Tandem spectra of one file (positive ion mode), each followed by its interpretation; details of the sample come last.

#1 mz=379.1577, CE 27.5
56.966,1;
69.034,1 <C4H5O+>;
70.066,1;
74.061,1;
85.029,2 <C4H5O2+>;
85.065,1 <C5H9O+>;
95.050,1 <C6H7O+>;
97.029,1 <C5H5O2+>;
98.975,1;
116.986,1;
127.039,1 <C6H7O3+>;
137.060,1 <C8H9O2+>;
140.047,1 <C7H8O3+•>;
141.050,1;
155.071,1 <C8H11O3+>;
173.013,1;
182.053,1;
182.118,1;
183.121,1;
199.060,1 <C9H11O5+>;
199.097,1 <C10H15O4+>;
200.064,1;
217.105,9 <C8H18NaO5+>;
217.126,1;
218.108,1;
233.150,1;
361.220,1;
379.157,100 <precursor>
Call: Best ion formula, uncertain: C14H28NaO10+.

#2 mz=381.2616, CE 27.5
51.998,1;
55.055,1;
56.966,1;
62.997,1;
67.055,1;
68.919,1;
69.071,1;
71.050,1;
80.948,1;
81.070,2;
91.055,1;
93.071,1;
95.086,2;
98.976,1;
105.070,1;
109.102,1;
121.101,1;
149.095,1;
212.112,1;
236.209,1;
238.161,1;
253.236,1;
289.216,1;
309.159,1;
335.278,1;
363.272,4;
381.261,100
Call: By mass alone: 121.101 C9H13+, 109.102 C8H13+, 105.070 C8H9+, 95.086 C7H11+, 91.055 C7H7+, 81.070 C6H9+. Often a marker: 91.055 (benzyl or tropylium); isomers are possible. No confident formula. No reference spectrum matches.

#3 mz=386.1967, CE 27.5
69.034,6 <C4H5O+>;
106.066,5 <C7H8N+>;
120.081,8 <C8H10N+>;
147.068,3;
148.076,5 <C9H10NO+>;
153.018,3;
161.084,2;
162.091,7 <C10H12NO+>;
162.128,8 <C11H16N+>;
174.128,3;
176.144,3;
186.128,2;
204.138,100 <C13H18NO+>;
205.142,5;
260.165,4;
386.196,11 <precursor>
Call: Best ion formula, uncertain: C22H28NO5+.

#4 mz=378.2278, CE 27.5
55.055,1 <C4H7+>;
69.034,13 <C4H5O+>;
70.066,1 <C4H8N+>;
71.050,2 <C4H7O+>;
79.055,1 <C6H7+>;
80.050,1 <C5H6N+>;
81.070,1 <C6H9+>;
82.066,1 <C5H8N+>;
83.050,1 <C5H7O+>;
87.045,2 <C4H7O2+>;
94.066,3 <C6H8N+>;
95.086,1 <C7H11+>;
99.045,2 <C5H7O2+>;
111.081,1 <C7H11O+>;
115.039,1 <C5H7O3+>;
120.081,1 <C8H10N+>;
122.097,1 <C8H12N+>;
123.080,3 <C8H11O+>;
125.096,3 <C8H13O+>;
140.107,1 <C8H14NO+>;
153.091,1 <C9H13O2+>;
154.123,2 <C9H16NO+>;
193.122,1 <C12H17O2+>;
206.154,1 <C13H20NO+>;
239.128,5 <C13H19O4+>;
320.186,1 <C18H26NO4+ (C3H6O lost)>;
360.217,1 <C21H30NO4+ (H2O lost)>;
378.228,100 <precursor>
Call: C21H32NO5+; most likely C21H31NO5 as [M+H]+. No structure assigned.

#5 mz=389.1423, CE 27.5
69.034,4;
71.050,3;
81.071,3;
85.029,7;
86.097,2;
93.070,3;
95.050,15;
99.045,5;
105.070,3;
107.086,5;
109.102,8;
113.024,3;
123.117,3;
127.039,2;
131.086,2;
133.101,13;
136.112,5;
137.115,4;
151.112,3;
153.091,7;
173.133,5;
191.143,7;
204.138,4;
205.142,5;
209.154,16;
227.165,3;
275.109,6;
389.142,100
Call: By mass alone: 173.133 C13H17+, 151.112 C10H15O+, 136.112 C9H14N+, 133.101 C10H13+, 131.086 C10H11+, 127.039 C6H7O3+, 123.117 C9H15+, 113.024 C5H5O3+, 109.102 C8H13+, 107.086 C8H11+, 105.070 C8H9+, 99.045 C5H7O2+, 95.050 C6H7O+, 93.070 C7H9+. No confident formula. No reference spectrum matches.

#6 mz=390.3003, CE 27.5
69.034,2 <C4H5O+>;
70.066,4 <C4H8N+>;
81.071,2 <C6H9+>;
88.076,1 <C4H10NO+>;
96.081,1 <C6H10N+>;
107.086,1 <C8H11+>;
122.097,1 <C8H12N+>;
132.102,1 <C6H14NO2+>;
137.060,3 <C8H9O2+>;
138.128,1 <C9H16N+>;
146.118,2 <C7H16NO2+>;
150.092,3 <C9H12NO+>;
162.128,1 <C11H16N+>;
168.102,1 <C9H14NO2+>;
176.107,4 <C11H14NO+>;
182.118,2 <C10H16NO2+>;
204.138,4 <C13H18NO+>;
205.142,4;
206.145,3;
232.170,1 <C15H22NO+>;
236.165,2 <C14H22NO2+>;
264.195,1 <C16H26NO2+>;
284.295,3;
292.191,4 <C17H26NO3+ (C7H14 lost)>;
328.321,6;
334.274,2 <C21H36NO2+ (C3H4O lost)>;
346.273,2 <C22H36NO2+ (C2H4O lost)>;
390.300,100 <precursor>
Call: Best ion formula, uncertain: C24H40NO3+.

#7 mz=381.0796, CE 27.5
50.027,1;
51.918,1;
62.985,1;
66.928,1;
201.016,2 <C9H6NaO4+>;
219.026,3 <C9H8NaO5+>;
381.079,100 <precursor>
Call: Best ion formula, uncertain: C15H18NaO10+.

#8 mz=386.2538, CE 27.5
57.034,5 <C3H5O+>;
61.029,2 <C2H5O2+>;
69.034,17 <C4H5O+>;
70.066,6 <C4H8N+>;
71.050,5 <C4H7O+>;
73.029,13 <C3H5O2+>;
81.071,2 <C6H9+>;
85.029,21 <C4H5O2+>;
86.097,2 <C5H12N+>;
97.029,10 <C5H5O2+>;
111.081,51 <C7H11O+>;
115.039,7 <C5H7O3+>;
117.034,4 <C8H5O+>;
127.039,5 <C6H7O3+>;
133.050,3 <C5H9O4+>;
145.029,12 <C9H5O2+>;
145.050,13 <C6H9O4+>;
152.107,3 <C9H14NO+>;
163.060,7 <C6H11O5+>;
177.055,22 <C10H9O3+>;
184.133,2 <C10H18NO2+>;
225.074,3;
280.191,5 <C16H26NO3+>;
336.218,2;
354.228,5 <C19H32NO5+ (CH4O lost)>;
368.244,26 <C20H34NO5+ (H2O lost)>;
369.246,3;
386.255,100 <precursor>
Call: C20H36NO6+; most likely C20H35NO6 as [M+H]+. No structure assigned.

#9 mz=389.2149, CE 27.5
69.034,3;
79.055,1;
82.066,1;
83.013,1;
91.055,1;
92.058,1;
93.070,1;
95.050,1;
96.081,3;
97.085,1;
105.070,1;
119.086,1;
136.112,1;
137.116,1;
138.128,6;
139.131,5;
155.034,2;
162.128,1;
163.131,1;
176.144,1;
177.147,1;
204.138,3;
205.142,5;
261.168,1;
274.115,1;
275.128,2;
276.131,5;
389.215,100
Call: By mass alone: 162.128 C11H16N+, 155.034 C7H7O4+, 138.128 C9H16N+, 136.112 C9H14N+, 119.086 C9H11+, 105.070 C8H9+, 96.081 C6H10N+, 93.070 C7H9+, 91.055 C7H7+, 83.013 C4H3O2+. Often a marker: 91.055 (benzyl or tropylium); isomers are possible. No confident formula. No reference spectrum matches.

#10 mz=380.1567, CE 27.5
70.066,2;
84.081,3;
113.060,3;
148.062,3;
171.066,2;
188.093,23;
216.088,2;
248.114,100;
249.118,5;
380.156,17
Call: Losses from the precursor: C5H8O4 to 248.114. No confident formula. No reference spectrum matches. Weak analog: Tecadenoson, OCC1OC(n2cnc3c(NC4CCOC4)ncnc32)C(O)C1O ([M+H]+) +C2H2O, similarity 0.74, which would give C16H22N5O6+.

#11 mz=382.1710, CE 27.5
57.071,2;
59.050,2;
69.071,3;
70.030,2;
72.045,7 <C3H6NO+>;
73.029,2;
85.029,4 <C4H5O2+>;
85.066,6 <C5H9O+>;
90.056,60 <C3H8NO2+>;
95.050,4;
98.024,7 <C4H4NO2+>;
103.076,4;
113.060,2;
116.035,7 <C4H6NO3+>;
124.076,9 <C7H10NO+>;
142.087,4;
174.113,2;
184.097,14 <C9H14NO3+>;
185.042,2;
202.107,21 <C9H16NO4+>;
220.118,100 <C9H18NO5+>;
221.122,4
Call: [M+H]+ of C15H27NO10; a weak lead is CC(C)(COC1OC(CO)C(O)C(O)C1O)C(O)C(=O)NCCC(=O)O or something close to it. Likely class: Fatty Acyls.
Ranked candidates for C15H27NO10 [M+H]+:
CC(C)(COC1OC(CO)C(O)C(O)C1O)C(O)C(=O)NCCC(=O)O (0.23)
none of these (0.77)

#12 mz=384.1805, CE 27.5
69.034,35 <C4H5O+>;
83.013,5 <C4H3O2+>;
97.029,3;
99.045,16 <C5H7O2+>;
127.039,3;
155.034,100 <C7H7O4+>;
156.037,4;
188.107,3;
230.154,42 <C15H20NO+>;
231.157,3;
293.212,4;
384.180,14 <precursor>
Call: Best ion formula, uncertain: C22H26NO5+.

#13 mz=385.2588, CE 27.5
55.055,11 <C4H7+>;
67.055,12 <C5H7+>;
69.034,11 <C4H5O+>;
69.071,8 <C5H9+>;
70.076,6;
71.086,14 <C5H11+>;
79.055,10 <C6H7+>;
81.034,6 <C5H5O+>;
81.071,13 <C6H9+>;
83.086,6 <C6H11+>;
93.071,8 <C7H9+>;
95.050,6 <C6H7O+>;
95.086,5 <C7H11+>;
97.102,6 <C7H13+>;
99.044,6 <C5H7O2+>;
99.081,10 <C6H11O+>;
105.070,6 <C8H9+>;
125.096,5 <C8H13O+>;
155.034,21 <C7H7O4+>;
156.037,10;
193.122,5 <C12H17O2+>;
231.157,12;
275.200,7 <C18H27O2+>;
293.211,100 <C18H29O3+ (C3H8O3 lost)>;
294.215,9;
340.190,12;
367.248,41 <C21H35O5+ (H2O lost)>;
368.186,12
Call: Tentatively the lipid MG 18:3;O2 (C21H36O6, [M+H]+).

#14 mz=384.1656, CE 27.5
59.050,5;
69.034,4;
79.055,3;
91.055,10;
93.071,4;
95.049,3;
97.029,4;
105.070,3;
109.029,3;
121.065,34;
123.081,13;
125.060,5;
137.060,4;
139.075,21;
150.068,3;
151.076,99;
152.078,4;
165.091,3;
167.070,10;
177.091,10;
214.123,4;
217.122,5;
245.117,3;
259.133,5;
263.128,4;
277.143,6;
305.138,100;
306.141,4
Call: Ranked ion formulas (unconfirmed): C18H26NO8+, score 0.87. Top candidate: [M+NH4]+ of C18H22O8. Assuming C18H26NO8+: fragment formulas: 305.138 C17H21O5+, 277.143 C16H21O4+, 263.128 C15H19O4+, 259.133 C16H19O3+, 217.122 C14H17O2+, 177.091 C11H13O2+, 167.070 C9H11O3+, 151.076 C9H11O2+, 139.075 C8H11O2+, 125.060 C7H9O2+, 123.081 C8H11O+, 121.065 C8H9O+, 97.029 C5H5O2+, 91.055 C7H7+, 59.050 C3H7O+. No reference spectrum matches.

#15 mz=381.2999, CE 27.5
55.055,20 <C4H7+>;
57.071,18 <C4H9+>;
67.055,24 <C5H7+>;
69.071,30 <C5H9+>;
71.086,11 <C5H11+>;
79.055,10 <C6H7+>;
81.071,31 <C6H9+>;
83.086,24 <C6H11+>;
85.102,6 <C6H13+>;
93.070,15 <C7H9+>;
95.086,31 <C7H11+>;
97.065,8 <C6H9O+>;
97.102,14 <C7H13+>;
107.086,10 <C8H11+>;
109.102,15 <C8H13+>;
111.081,5 <C7H11O+>;
111.117,4 <C8H15+>;
121.101,14 <C9H13+>;
123.117,7 <C9H15+>;
125.096,5 <C8H13O+>;
135.117,11 <C10H15+>;
139.112,3 <C9H15O+>;
149.133,6 <C11H17+>;
261.258,3 <C19H33+>;
279.268,4 <C19H35O+>;
307.263,5 <C20H35O2+ (C3H6O2 lost)>;
343.284,13 <C20H39O4+ (C3H2 lost)>;
381.300,100 <precursor>
Call: Best ion formula, uncertain: C23H41O4+.

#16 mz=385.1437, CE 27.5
79.055,2;
91.055,2;
95.050,3;
103.055,7 <C8H7+>;
105.034,9 <C7H5O+>;
107.050,100 <C7H7O+>;
108.053,3;
131.049,36 <C9H7O+>;
132.058,3;
141.070,4;
145.065,2;
169.065,11 <C12H9O+>;
202.077,4;
217.101,2;
219.080,3;
220.088,6;
235.112,6 <C17H15O+>;
245.096,5 <C18H13O+>;
247.076,2;
248.083,4;
263.107,26 <C18H15O2+>
Call: C25H21O4+; most likely C25H20O4 as [M+H]+. No structure assigned.

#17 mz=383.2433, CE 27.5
55.055,6 <C4H7+>;
67.055,12 <C5H7+>;
79.055,6 <C6H7+>;
81.071,23 <C6H9+>;
93.070,5 <C7H9+>;
95.086,8 <C7H11+>;
107.086,6 <C8H11+>;
109.065,9 <C7H9O+>;
109.102,6 <C8H13+>;
111.045,18 <C6H7O2+>;
119.086,6 <C9H11+>;
121.101,5 <C9H13+>;
125.060,6 <C7H9O2+>;
133.101,4 <C10H13+>;
137.060,100 <C8H9O2+>;
147.117,5 <C11H15+>;
161.096,6 <C11H13O+>;
161.133,5 <C12H17+>;
163.111,5 <C11H15O+>;
175.112,6 <C12H15O+>;
203.180,7 <C15H23+>;
231.174,9 <C16H23O+>;
249.185,12 <C16H25O2+>;
277.180,81 <C17H25O3+>;
278.184,8;
295.190,14 <C17H27O4+ (C4H8O2 lost)>;
351.217,7 <C20H31O5+ (CH4O lost)>;
383.241,10 <precursor>
Call: C21H35O6+; most likely C21H34O6 as [M+H]+. No structure assigned.

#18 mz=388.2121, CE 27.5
69.034,2 <C4H5O+>;
80.050,1 <C5H6N+>;
81.071,3 <C6H9+>;
89.060,1;
95.086,1 <C7H11+>;
96.058,1;
97.029,1 <C5H5O2+>;
105.070,1 <C8H9+>;
107.086,1 <C8H11+>;
109.065,2 <C7H9O+>;
111.081,3 <C7H11O+>;
119.086,1 <C9H11+>;
122.097,15 <C8H12N+>;
123.081,2 <C8H11O+>;
124.089,4;
134.097,1 <C9H12N+>;
137.060,9 <C8H9O2+>;
150.092,1 <C9H12NO+>;
160.112,1 <C11H14N+>;
162.128,1 <C11H16N+>;
182.117,3 <C10H16NO2+>;
191.144,1 <C13H19O+>;
204.138,1 <C13H18NO+>;
221.118,3 <C13H17O3+>;
234.149,6 <C14H20NO2+>;
262.180,10 <C16H24NO2+>;
290.174,3 <C17H24NO3+ (C5H6O2 lost)>;
388.212,100 <precursor>
Call: C22H30NO5+; most likely C22H29NO5 as [M+H]+. No structure assigned.

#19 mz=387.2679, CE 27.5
55.055,17 <C4H7+>;
57.071,9 <C4H9+>;
58.996,10 <C2H3S+>;
67.055,9 <C5H7+>;
69.071,19 <C5H9+>;
70.066,8 <C4H8N+>;
71.086,5 <C5H11+>;
81.071,15 <C6H9+>;
83.086,12 <C6H11+>;
84.045,8 <C4H6NO+>;
87.027,14 <C4H7S+>;
88.022,7 <C3H6NS+>;
95.086,10 <C7H11+>;
97.102,7 <C7H13+>;
99.027,10 <C5H7S+>;
101.042,6 <C5H9S+>;
112.040,8 <C5H6NO2+>;
116.017,20 <C4H6NOS+>;
116.053,24 <C5H10NS+>;
130.050,10 <C5H8NO3+>;
152.107,5 <C9H14NO+>;
162.022,6 <C5H8NO3S+>;
226.253,19 <C15H32N+>;
238.253,8 <C16H32N+>;
284.238,17 <C20H30N+>;
284.259,32 <C17H34NO2+>;
370.240,22 <C20H36NO3S+ (NH3 lost)>;
387.268,100 <precursor>
Call: Best ion formula, uncertain: C20H39N2O3S+.

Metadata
Study organism: Stemona japonica
Acquired on: Q Exactive
Data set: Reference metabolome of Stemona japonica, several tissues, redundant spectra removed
